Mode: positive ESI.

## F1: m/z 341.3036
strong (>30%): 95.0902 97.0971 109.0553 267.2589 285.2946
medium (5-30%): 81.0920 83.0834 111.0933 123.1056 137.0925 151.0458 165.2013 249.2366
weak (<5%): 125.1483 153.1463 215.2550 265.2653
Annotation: Ion formula probably C21H41O3+. A better scan would help confirm this. Much of the strong signal is not assigned to this ion. Retention time: 25.0 min.

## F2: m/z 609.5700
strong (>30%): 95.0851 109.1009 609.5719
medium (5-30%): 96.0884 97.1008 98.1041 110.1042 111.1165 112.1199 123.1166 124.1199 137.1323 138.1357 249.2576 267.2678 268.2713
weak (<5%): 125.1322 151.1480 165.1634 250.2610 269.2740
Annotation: Low-mass fragments fit 151.1480 C11H19+, 137.1323 C10H17+, 125.1322 C9H17+, 123.1166 C9H15+, 111.1165 C8H15+, 109.1009 C8H13+, 97.1008 C7H13+, 95.0851 C7H11+. Candidate ion formulas, none certain: C41H73N2O+ 0.17. Retention time: 25.0 min.

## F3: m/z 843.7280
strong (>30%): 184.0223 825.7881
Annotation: Ion formula probably C49H100N2O6P+. A better scan would help confirm this. Retention time: 25.0 min.

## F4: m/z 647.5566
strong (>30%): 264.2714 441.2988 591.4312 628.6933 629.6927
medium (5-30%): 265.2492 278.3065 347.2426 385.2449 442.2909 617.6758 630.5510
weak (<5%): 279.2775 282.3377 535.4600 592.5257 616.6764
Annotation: Ion formula C39H76NaO5+; adduct and structure open. A better scan would help confirm this. Retention time: 25.2 min.

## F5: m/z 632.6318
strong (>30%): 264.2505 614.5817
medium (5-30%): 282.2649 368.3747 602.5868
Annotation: Ion formula probably C42H82NO2+. A better scan would help confirm this. Much of the strong signal is not assigned to this ion. Retention time: 25.2 min.

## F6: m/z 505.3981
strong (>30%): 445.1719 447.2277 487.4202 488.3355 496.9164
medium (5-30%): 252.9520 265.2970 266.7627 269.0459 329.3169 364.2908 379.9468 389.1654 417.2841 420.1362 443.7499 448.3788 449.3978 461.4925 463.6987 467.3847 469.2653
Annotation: Ion formula probably C30H53N2O4+. A better scan would help confirm this. Retention time: 25.4 min.

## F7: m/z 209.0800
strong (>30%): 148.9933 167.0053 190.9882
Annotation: Ion formula C11H13O4+; adduct and structure open. A better scan would help confirm this. Much of the strong signal is not assigned to this ion. Retention time: 25.4 min.

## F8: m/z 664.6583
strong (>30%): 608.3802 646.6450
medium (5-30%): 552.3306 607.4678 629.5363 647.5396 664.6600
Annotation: Ion formula C43H86NO3+; adduct and structure open. A better scan would help confirm this. Much of the strong signal is not assigned to this ion. Retention time: 25.5 min.

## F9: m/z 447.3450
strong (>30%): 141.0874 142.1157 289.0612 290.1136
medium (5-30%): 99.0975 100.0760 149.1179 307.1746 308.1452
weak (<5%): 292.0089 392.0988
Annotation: Ion formula probably C28H47O4+. Much of the strong signal is not assigned to this ion. Retention time: 25.6 min.

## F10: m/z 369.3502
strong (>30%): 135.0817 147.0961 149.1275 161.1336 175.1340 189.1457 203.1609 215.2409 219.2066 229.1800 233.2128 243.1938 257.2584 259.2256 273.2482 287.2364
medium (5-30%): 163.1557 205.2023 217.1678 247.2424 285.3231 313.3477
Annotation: Ion formula C27H45+; adduct and structure open. A better scan would help confirm this. Much of the strong signal is not assigned to this ion. Retention time: 25.7 min.

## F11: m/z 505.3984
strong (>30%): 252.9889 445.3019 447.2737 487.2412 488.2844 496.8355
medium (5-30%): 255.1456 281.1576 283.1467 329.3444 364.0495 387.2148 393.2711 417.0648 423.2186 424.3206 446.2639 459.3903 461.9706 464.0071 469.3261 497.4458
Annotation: Likely siloxane background ion. A better scan would help confirm this. (p = 0.93). Retention time: 25.9 min.

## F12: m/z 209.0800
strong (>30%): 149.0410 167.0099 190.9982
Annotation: Likely siloxane background ion. (p = 0.95). Retention time: 25.9 min.

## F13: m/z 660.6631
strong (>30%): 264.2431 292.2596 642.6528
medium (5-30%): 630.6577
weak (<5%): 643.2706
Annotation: Precursor loses H2O to 642.6528. Ion formula probably C44H86NO2+. (p = 0.78). Retention time: 26.0 min.

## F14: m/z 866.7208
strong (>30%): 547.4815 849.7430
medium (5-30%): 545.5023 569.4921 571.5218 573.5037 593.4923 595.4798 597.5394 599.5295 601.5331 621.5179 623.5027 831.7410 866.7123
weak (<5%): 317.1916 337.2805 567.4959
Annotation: Ion formula probably C55H96NO6+. Retention time: 26.1 min.

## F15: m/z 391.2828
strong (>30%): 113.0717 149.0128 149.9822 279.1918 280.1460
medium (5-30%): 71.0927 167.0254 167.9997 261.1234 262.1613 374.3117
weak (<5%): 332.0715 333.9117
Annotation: Ion formula probably C24H39O4+. A better scan would help confirm this. Much of the strong signal is not assigned to this ion. Retention time: 26.1 min.

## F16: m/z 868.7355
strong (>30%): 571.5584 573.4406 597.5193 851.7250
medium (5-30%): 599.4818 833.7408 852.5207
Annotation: Ion formula probably C55H98NO6+. Much of the strong signal is not assigned to this ion. Retention time: 26.2 min.

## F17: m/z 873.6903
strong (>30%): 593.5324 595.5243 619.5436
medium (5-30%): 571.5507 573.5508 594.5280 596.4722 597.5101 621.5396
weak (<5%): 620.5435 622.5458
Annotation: Ion formula C55H94NaO6+; adduct and structure open. Likely class: Glycerolipids. A better scan would help confirm this. (p = 0.96). Retention time: 26.3 min.

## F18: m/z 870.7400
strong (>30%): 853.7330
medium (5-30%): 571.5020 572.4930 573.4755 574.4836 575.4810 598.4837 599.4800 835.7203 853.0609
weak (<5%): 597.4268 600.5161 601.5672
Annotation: Ion formula probably C55H98NO6+. What was isolated is the M+2 isotope of that ion. Retention time: 26.3 min.

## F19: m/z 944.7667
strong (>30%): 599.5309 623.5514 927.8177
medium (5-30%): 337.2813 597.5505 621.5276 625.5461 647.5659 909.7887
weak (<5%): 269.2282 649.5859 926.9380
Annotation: Ion formula probably C61H102NO6+. Retention time: 26.5 min.

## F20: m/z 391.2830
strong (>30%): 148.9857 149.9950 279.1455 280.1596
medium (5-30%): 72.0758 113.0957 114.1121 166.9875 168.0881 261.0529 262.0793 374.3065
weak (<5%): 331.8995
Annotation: Ion formula probably C24H39O4+. Much of the strong signal is not assigned to this ion. Retention time: 26.5 min.

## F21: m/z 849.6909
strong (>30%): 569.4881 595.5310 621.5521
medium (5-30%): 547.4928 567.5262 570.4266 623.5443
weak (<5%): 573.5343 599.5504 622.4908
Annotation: Ion formula probably C53H94NaO6+. Retention time: 26.7 min.

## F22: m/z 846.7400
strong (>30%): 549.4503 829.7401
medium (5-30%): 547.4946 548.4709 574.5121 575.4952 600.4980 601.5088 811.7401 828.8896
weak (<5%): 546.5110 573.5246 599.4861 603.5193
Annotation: Ion formula probably C53H98NO6+. What was isolated is the M+2 isotope of that ion. Retention time: 26.7 min.

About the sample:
Organism or sample type: Homo sapiens
Acquired on: LTQ Velos ETD
Sample: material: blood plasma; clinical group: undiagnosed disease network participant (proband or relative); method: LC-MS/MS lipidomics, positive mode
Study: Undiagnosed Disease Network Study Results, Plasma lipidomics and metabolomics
